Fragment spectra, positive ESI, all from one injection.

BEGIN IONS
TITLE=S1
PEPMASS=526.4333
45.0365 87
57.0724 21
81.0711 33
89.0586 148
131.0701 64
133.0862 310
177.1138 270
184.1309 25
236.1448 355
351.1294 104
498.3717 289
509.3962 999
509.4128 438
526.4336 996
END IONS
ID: Best ion formula, uncertain: C27H60NO8+. This scan alone may not settle the call. It comes off at 7.8 min.

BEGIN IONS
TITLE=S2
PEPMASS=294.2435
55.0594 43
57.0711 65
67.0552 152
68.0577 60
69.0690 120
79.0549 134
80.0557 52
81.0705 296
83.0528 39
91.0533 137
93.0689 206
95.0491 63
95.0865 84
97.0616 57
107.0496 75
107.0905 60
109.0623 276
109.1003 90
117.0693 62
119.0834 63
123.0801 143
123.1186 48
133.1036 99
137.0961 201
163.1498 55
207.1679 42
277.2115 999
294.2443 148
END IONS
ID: Best ion formula, uncertain: C18H32NO2+. (p = 0.65). It comes off at 7.8 min.

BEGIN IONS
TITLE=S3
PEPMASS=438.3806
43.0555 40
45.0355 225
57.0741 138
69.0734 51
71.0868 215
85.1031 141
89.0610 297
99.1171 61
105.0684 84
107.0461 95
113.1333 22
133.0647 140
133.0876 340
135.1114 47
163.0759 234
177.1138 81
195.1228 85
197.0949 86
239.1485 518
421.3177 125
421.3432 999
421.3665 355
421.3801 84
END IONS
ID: Main product ions: 239.1485 C10H23O6+, 195.1228 C8H19O5+, 133.0647 C9H9O+, 71.0868 C5H11+. Best ion formula, uncertain: C23H52NO6+. It comes off at 7.9 min.

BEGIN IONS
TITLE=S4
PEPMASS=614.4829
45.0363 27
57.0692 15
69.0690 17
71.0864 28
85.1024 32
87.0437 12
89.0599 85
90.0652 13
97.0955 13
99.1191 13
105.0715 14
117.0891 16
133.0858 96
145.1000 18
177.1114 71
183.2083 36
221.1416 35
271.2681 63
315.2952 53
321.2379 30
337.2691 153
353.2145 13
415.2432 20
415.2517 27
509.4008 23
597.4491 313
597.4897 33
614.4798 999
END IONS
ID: C31H68NO10+; most likely C31H64O10 as [M+NH4]+. No structure assigned. It comes off at 7.8 min.

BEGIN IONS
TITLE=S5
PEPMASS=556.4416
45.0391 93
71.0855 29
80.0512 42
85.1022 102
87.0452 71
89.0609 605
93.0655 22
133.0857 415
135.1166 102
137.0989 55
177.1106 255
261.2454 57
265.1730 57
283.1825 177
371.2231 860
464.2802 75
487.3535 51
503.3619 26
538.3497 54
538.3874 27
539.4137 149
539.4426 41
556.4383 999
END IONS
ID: Losses from the precursor: NH3 to 539.4137. Composition C28H62NO9+; not identified further. (p = 0.99). It comes off at 7.8 min.

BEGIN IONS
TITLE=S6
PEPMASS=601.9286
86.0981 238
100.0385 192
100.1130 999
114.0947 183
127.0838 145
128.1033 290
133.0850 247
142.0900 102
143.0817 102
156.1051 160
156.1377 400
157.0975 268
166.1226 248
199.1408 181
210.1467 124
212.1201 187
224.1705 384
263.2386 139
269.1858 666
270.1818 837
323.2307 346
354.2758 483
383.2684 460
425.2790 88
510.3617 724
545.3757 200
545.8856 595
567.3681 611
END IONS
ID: By mass alone: 100.1130 C6H14N+, 86.0981 C5H12N+. It comes off at 7.8 min.

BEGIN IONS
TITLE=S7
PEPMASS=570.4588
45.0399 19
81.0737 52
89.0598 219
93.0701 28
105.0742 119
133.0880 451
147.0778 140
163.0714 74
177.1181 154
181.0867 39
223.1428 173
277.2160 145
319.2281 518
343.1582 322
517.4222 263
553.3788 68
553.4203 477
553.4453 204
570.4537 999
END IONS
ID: Composition C29H64NO9+; not identified further. This scan alone may not settle the call. It comes off at 7.7 min.

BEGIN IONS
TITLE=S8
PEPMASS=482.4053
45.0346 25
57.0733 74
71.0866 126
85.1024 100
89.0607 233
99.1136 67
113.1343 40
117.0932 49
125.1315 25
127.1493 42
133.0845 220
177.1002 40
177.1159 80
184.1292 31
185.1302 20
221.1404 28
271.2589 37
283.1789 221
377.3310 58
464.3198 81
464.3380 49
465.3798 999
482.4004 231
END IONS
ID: Losses from the precursor: NH3 to 465.3798. Fragment formulas: 465.3798 C25H53O7+, 71.0866 C5H11+. C25H56NO7+; most likely C25H52O7 as [M+NH4]+. No structure assigned. Class: Organooxygen compounds. (p = 0.85). It comes off at 7.8 min.
Candidates for C25H52O7 [M+NH4]+, with the chance of each: CCCCCCCCCCCCCOCCOCCOCCOCCOCCOCCO (0.33); CC(C)CCCCCCCCCCOCCOCCOCCOCCOCCOCCO (0.15); something else (0.52)

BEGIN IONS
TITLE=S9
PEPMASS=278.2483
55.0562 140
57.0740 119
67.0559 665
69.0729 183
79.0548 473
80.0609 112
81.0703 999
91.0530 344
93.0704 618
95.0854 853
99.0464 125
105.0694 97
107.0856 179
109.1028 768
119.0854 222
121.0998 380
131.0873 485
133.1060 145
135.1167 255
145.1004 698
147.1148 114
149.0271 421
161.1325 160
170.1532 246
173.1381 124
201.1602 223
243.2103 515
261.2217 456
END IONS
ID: Losses from the precursor: NH3 to 261.2217, H2O + NH3 to 243.2103. By mass alone: 109.1028 C8H13+, 93.0704 C7H9+, 81.0703 C6H9+. Candidate ion formulas, none certain: C18H32NO+ (82% of fragment height). Top candidate: [M+H]+ of C18H31NO. It comes off at 7.8 min.

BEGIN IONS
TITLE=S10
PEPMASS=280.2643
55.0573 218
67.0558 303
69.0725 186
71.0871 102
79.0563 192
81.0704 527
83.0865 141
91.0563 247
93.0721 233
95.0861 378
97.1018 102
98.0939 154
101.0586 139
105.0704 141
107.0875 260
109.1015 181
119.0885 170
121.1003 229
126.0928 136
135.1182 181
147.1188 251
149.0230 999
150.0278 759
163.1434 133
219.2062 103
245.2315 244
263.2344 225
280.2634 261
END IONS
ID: Best ion formula, uncertain: C18H34NO+. This scan alone may not settle the call. Much of the strong signal is not assigned to this ion. It comes off at 7.9 min.

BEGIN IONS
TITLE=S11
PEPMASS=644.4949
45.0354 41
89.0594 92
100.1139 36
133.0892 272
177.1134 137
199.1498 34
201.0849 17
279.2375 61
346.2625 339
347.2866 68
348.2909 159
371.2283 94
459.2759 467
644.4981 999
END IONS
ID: Main product ions: 371.2283 C16H35O9+, 348.2909 C22H38NO2+, 346.2625 C18H36NO5+, 199.1498 C15H19+, 177.1134 C8H17O4+, 89.0594 C4H9O2+. Best ion formula, uncertain: C32H70NO11+. (p = 0.76). It comes off at 7.8 min.

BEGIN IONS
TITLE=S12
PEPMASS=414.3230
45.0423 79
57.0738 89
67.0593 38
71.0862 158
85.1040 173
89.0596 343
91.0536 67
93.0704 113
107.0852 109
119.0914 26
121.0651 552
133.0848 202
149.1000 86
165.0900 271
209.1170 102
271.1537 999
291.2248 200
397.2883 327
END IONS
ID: C23H44NO5+; most likely C23H40O5 as [M+NH4]+. No structure assigned. (p = 0.96). It comes off at 7.7 min.
Candidates for C23H40O5 [M+NH4]+, with the chance of each: CCCCCCC(C)(C)c1ccc(OCCOCCOCCOCCO)cc1 (0.30); something else (0.70)

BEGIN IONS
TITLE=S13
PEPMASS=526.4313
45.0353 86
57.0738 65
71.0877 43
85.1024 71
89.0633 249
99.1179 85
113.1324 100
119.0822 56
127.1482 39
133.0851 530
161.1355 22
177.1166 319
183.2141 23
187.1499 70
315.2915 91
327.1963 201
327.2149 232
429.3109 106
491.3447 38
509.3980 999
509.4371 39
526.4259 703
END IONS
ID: By mass alone: 113.1324 C8H17+, 99.1179 C7H15+, 85.1024 C6H13+. It comes off at 7.8 min.

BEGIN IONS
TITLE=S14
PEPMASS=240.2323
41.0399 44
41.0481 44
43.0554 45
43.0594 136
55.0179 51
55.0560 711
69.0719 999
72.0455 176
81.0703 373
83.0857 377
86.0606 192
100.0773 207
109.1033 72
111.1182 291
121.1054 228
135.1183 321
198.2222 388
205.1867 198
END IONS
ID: Losses from the precursor: C2H2O to 198.2222. By mass alone: 111.1182 C8H15+, 83.0857 C6H11+, 81.0703 C6H9+. It comes off at 7.8 min.

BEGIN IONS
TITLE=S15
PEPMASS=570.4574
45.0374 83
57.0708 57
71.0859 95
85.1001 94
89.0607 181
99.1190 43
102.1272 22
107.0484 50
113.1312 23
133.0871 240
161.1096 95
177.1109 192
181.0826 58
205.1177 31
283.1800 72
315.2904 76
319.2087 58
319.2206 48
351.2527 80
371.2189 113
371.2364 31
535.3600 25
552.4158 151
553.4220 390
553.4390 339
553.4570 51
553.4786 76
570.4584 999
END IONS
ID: Composition C29H64NO9+; not identified further. This scan alone may not settle the call. It comes off at 7.8 min.

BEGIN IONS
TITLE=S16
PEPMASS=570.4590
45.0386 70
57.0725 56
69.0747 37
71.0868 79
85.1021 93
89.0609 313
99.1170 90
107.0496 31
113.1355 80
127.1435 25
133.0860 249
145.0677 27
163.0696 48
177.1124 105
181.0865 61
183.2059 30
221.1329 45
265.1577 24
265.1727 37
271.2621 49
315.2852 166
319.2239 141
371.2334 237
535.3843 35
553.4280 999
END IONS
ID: By mass alone: 99.1170 C7H15+, 89.0609 C4H9O2+, 85.1021 C6H13+. It comes off at 7.8 min.

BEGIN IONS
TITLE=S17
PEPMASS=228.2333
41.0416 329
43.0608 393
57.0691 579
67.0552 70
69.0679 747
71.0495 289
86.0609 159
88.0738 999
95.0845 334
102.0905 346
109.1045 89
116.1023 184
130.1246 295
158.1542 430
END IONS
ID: By mass alone: 86.0609 C4H8NO+, 57.0691 C4H9+. It comes off at 7.9 min.

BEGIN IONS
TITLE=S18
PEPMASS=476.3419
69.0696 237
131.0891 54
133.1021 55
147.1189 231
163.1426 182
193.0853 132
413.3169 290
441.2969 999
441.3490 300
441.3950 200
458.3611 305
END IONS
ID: By mass alone: 133.1021 C10H13+, 69.0696 C5H9+. It comes off at 7.8 min.

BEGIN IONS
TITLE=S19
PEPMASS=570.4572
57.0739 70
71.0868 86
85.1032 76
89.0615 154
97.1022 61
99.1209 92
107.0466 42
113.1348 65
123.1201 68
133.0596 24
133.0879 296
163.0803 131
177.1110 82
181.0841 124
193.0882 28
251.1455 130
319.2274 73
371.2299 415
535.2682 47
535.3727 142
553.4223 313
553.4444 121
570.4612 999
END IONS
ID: Composition C29H64NO9+; not identified further. This scan alone may not settle the call. It comes off at 7.7 min.

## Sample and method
Source given for the study: unidentified soil organisms
Instrument: TripleTOF 5600
Method: positive mode, TripleTOF 5600
Material: soil
Data set: Nitrogen deposition soil samples
MassIVE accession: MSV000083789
